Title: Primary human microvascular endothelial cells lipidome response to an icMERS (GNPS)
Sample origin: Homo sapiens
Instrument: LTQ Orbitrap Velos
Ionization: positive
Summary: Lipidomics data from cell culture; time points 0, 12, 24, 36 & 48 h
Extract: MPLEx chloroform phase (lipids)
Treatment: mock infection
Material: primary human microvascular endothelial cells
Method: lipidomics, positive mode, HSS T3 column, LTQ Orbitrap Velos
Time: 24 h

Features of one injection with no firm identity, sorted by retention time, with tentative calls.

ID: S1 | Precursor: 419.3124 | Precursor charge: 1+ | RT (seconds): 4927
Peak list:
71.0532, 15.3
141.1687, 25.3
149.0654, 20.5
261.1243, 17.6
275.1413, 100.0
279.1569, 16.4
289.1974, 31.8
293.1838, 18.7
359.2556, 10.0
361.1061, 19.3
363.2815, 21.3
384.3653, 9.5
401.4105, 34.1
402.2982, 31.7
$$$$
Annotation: Best ion formula, uncertain: C26H43O4+. Much of the strong signal is not assigned to this ion.

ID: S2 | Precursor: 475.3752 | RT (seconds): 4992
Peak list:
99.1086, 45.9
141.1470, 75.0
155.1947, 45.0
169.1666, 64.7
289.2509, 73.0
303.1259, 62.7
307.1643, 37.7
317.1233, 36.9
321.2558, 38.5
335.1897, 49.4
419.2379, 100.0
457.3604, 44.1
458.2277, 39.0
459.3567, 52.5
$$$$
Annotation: Best ion formula, uncertain: C30H51O4+. Much of the strong signal is not assigned to this ion.

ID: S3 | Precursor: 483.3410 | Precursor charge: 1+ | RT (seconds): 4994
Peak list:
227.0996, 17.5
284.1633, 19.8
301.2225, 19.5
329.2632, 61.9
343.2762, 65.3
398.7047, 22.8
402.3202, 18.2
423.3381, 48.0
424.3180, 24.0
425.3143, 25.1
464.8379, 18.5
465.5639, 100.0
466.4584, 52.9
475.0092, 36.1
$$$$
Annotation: Best ion formula, uncertain: C29H48NaO4+. Another ion of the same compound would help confirm this.

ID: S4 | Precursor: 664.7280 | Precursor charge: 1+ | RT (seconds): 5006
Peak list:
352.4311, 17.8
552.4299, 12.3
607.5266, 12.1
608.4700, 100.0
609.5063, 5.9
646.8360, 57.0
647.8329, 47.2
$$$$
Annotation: Reads as inorganic or metal-containing ion.

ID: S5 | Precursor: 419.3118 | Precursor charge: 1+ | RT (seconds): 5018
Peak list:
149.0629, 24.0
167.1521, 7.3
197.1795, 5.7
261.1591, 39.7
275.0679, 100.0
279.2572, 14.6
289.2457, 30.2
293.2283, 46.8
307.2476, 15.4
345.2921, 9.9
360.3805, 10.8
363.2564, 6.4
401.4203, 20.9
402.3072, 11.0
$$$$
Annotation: Best ion formula, uncertain: C26H43O4+. A better scan would help confirm this. Much of the strong signal is not assigned to this ion.

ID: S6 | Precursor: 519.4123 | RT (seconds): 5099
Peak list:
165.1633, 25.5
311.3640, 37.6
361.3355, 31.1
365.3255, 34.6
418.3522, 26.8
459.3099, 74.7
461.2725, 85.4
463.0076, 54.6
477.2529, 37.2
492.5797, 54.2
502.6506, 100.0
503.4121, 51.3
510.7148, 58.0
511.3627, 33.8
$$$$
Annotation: Best ion formula, uncertain: C31H55N2O4+. Another ion of the same compound would help confirm this.

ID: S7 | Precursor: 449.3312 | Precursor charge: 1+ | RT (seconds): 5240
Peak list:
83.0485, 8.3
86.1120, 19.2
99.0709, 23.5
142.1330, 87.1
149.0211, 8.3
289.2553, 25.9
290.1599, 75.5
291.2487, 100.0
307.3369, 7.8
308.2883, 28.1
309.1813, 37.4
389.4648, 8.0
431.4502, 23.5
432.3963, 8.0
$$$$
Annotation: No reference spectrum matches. No confident formula. Small ions: 142.1330 C7H16N3+, 83.0485 C5H7O+.

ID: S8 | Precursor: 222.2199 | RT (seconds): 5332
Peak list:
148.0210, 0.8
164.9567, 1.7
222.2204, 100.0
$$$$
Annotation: Best ion formula, uncertain: C15H28N+. Another ion of the same compound would help confirm this.

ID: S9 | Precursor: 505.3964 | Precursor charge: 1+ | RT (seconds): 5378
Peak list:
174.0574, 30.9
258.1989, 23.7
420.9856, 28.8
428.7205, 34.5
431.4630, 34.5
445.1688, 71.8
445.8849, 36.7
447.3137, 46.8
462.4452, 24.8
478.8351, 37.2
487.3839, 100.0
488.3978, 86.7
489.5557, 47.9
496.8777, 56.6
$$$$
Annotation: Best ion formula, uncertain: C30H53N2O4+.

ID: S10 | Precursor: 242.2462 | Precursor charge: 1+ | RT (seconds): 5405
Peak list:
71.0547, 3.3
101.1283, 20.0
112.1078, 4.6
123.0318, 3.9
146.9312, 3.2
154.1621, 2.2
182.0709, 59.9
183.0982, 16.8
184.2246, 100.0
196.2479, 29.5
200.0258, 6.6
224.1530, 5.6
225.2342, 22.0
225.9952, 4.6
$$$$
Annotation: Best ion formula, uncertain: C15H32NO+. A better scan would help confirm this. Much of the strong signal is not assigned to this ion.

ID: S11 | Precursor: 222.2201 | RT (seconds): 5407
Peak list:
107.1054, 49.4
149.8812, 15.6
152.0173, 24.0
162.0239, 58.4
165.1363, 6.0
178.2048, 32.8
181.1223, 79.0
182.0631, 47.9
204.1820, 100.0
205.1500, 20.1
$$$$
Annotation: Best ion formula, uncertain: C15H28N+.
